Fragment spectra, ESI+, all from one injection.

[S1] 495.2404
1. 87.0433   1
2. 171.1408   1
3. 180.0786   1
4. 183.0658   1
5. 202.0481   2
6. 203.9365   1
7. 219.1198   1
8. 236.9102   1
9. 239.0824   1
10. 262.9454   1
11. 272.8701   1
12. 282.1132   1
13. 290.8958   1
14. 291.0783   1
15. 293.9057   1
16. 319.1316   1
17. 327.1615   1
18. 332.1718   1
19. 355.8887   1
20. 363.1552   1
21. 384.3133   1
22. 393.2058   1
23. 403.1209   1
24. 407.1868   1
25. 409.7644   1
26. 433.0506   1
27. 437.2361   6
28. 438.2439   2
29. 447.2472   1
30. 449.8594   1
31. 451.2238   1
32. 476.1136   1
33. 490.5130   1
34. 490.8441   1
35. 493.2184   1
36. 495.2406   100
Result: Ion formula probably C20H40NaO12+. Observed at 49 s.

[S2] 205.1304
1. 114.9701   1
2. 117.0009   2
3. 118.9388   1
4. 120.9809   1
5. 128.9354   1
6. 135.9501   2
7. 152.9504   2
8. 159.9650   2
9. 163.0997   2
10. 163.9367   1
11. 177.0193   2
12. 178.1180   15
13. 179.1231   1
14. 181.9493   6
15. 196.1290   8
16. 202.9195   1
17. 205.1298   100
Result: Ion formula probably C10H18N2NaO+. A better scan would help confirm this. Observed at 80 s.

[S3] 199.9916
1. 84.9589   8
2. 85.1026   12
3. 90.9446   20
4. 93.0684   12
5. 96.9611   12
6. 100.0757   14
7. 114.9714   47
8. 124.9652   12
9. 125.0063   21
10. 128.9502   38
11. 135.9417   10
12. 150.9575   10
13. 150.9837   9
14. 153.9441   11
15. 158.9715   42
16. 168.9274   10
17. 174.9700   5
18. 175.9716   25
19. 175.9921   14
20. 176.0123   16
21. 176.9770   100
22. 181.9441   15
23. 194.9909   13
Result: Reads as inorganic or metal-containing ion. Estimated probability 0.65. Observed at 122 s.

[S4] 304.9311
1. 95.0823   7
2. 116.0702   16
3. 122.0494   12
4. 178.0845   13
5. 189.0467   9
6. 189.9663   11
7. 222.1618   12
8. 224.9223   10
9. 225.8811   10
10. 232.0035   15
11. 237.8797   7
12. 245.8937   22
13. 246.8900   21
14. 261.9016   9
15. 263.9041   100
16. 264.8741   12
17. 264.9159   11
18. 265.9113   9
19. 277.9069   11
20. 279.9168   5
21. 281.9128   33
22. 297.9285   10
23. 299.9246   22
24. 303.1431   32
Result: Reads as inorganic or metal-containing ion. Estimated probability 0.65. Observed at 124 s.

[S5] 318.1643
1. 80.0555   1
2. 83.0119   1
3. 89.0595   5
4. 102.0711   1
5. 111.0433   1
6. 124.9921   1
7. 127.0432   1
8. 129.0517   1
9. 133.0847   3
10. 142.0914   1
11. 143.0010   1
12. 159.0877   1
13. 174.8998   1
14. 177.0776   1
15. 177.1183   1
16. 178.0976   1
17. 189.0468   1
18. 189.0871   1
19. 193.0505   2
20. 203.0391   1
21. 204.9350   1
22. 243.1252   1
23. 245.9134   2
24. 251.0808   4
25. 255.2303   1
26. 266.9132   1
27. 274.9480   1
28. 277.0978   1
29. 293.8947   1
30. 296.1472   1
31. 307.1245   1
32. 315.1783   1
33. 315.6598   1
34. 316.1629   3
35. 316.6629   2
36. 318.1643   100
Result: Small ions: 89.0595 C4H9O2+, 83.0119 C4H3O2+. Commonly read as 89.0595 (polyethylene glycol unit), though other structures fit. Observed at 134 s.

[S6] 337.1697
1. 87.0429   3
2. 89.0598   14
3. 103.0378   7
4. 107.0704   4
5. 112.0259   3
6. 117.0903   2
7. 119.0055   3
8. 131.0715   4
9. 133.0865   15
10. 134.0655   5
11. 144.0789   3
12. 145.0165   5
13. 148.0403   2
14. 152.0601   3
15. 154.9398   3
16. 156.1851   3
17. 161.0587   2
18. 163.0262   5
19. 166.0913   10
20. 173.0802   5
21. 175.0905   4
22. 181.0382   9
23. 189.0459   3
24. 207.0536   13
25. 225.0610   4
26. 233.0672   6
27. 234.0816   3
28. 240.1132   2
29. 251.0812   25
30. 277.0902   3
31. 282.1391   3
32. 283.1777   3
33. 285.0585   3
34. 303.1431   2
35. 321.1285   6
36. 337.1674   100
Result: Small ions: 133.0865 C6H13O3+, 107.0704 C4H11O3+, 103.0378 C4H7O3+, 89.0598 C4H9O2+, 87.0429 C4H7O2+. Commonly read as 133.0865 (polyethylene glycol unit), 89.0598 (polyethylene glycol unit), though other structures fit. Observed at 141 s.

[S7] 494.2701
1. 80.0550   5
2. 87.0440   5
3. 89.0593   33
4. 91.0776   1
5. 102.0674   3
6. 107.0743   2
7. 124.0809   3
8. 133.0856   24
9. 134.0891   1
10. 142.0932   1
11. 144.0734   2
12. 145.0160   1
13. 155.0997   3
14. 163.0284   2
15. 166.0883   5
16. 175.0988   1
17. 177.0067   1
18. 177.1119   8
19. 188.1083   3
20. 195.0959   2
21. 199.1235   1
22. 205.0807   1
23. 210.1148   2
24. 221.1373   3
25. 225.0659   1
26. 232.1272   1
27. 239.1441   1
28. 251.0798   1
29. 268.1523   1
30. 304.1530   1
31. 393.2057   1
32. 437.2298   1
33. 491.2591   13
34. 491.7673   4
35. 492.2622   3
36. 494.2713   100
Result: Small ions: 89.0593 C4H9O2+, 87.0440 C4H7O2+. Commonly read as 89.0593 (polyethylene glycol unit), though other structures fit. Observed at 153 s.

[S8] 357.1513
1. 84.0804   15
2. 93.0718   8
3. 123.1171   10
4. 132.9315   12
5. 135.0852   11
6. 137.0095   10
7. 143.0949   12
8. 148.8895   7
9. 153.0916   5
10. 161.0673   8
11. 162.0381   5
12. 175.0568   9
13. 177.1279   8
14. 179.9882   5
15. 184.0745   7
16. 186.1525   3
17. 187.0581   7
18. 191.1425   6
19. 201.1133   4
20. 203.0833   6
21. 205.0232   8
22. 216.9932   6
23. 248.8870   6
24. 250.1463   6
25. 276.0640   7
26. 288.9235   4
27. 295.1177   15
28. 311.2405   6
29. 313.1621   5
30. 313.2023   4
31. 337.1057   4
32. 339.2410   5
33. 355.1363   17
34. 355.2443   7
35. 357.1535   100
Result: Neutral losses: CO2 to 313.1621. Small ions: 153.0916 C9H13O2+, 123.1171 C9H15+, 84.0804 C5H10N+. Commonly read as 84.0804 (lysine or pipecolate immonium), though other structures fit. Observed at 161 s.

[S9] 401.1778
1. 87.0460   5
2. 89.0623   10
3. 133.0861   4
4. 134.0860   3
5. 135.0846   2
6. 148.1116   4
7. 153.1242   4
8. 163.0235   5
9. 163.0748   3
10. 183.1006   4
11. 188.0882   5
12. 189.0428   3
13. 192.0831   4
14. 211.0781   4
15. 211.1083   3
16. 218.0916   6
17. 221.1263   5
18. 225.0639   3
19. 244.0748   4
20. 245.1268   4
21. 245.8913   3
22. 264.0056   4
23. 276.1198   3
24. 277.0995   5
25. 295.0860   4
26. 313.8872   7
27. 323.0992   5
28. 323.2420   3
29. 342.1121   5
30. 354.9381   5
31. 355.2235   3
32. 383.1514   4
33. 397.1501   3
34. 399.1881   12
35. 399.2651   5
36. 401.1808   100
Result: Small ions: 148.1116 C10H14N+, 133.0861 C6H13O3+. Commonly read as 133.0861 (polyethylene glycol unit), though other structures fit. Observed at 163 s.

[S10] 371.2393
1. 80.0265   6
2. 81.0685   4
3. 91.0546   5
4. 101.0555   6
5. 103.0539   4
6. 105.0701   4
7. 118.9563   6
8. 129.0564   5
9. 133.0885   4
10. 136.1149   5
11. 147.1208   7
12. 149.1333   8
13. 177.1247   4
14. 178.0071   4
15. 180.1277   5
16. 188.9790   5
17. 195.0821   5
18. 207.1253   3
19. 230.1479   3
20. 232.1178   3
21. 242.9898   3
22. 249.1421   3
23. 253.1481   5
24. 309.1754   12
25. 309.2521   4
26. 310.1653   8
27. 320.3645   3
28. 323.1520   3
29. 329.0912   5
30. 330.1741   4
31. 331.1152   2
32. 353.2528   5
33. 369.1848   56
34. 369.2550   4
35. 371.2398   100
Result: Small ions: 105.0701 C8H9+, 103.0539 C8H7+, 91.0546 C7H7+. Observed at 183 s.

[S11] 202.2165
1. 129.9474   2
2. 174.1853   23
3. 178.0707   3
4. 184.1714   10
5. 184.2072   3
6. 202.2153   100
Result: Ion formula probably C12H28NO+. This spectrum alone may not be enough to confirm it. Estimated probability 0.81. Observed at 190 s.
Peaks: 174.1853 C10H24NO+ loss of C2H4; 202.2153 precursor
Chance of each structure for C12H27NO [M+H]+: 1-(nonylamino)propan-2-ol, CCCCCCCCCNCC(C)O (0.24); none of these (0.76)

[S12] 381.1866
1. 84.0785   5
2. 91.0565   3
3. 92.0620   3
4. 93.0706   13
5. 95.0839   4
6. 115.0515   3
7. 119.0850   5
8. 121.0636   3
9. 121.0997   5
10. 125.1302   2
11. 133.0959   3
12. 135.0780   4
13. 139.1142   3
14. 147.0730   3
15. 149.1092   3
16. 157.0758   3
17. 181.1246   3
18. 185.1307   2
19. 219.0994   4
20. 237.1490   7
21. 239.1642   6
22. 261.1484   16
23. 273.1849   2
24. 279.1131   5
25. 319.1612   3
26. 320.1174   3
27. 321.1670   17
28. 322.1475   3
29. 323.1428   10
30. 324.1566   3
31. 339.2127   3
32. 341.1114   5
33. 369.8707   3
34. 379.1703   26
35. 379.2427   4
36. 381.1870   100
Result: The ion is C18H30NaO7+. A better scan would help confirm this. Observed at 192 s.

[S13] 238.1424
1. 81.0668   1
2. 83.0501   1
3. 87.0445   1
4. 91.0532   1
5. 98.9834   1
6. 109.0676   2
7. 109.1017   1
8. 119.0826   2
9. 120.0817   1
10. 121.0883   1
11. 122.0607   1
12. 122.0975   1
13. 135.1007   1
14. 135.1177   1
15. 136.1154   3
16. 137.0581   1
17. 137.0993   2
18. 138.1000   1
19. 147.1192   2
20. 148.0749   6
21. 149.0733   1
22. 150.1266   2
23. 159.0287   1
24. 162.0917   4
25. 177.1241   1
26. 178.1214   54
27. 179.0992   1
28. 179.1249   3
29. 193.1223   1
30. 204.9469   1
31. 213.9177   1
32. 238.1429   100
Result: C13H20NO3+; most likely C13H19NO3 as [M+H]+. No structure assigned. Estimated probability 0.83. Observed at 195 s.
Peaks: 148.0749 C9H10NO+ loss of C4H10O2; 150.1266 C10H16N+ loss of C3H4O3; 162.0917 C10H12NO+ loss of C3H8O2; 178.1214 C11H16NO+ loss of C2H4O2; 238.1429 precursor

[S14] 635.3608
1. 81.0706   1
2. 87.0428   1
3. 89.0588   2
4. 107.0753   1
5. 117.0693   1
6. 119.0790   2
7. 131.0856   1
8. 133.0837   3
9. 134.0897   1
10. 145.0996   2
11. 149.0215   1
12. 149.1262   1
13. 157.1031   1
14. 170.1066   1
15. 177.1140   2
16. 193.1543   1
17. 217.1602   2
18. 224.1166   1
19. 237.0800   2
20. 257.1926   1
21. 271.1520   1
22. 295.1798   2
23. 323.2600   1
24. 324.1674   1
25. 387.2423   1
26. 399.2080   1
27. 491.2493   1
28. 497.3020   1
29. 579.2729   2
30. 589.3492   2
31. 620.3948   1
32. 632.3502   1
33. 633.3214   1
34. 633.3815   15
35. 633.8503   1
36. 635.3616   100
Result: Small ions: 131.0856 C10H11+, 117.0693 C9H9+, 89.0588 C4H9O2+, 81.0706 C6H9+. Observed at 213 s.

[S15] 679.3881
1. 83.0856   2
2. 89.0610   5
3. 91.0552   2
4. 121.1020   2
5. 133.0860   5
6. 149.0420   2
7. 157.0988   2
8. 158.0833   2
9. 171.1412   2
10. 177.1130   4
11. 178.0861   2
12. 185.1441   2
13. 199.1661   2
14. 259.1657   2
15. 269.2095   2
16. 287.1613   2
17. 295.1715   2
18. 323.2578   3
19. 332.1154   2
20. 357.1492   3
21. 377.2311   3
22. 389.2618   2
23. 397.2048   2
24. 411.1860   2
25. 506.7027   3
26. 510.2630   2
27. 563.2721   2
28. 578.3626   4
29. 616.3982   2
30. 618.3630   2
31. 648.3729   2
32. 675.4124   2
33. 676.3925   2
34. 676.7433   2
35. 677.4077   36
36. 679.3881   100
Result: Small ions: 133.0860 C6H13O3+, 83.0856 C6H11+. Observed at 214 s.

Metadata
Source: Homo sapiens
Mass spectrometer: maXis
Study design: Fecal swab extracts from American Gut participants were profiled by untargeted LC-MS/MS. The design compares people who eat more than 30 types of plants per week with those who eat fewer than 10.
Material: feces (swab extract)
Extract: 90% ethanol-water
Study: AMG Veg 500 09222016
Tags: fecal, American Gut, plant eaters
Repository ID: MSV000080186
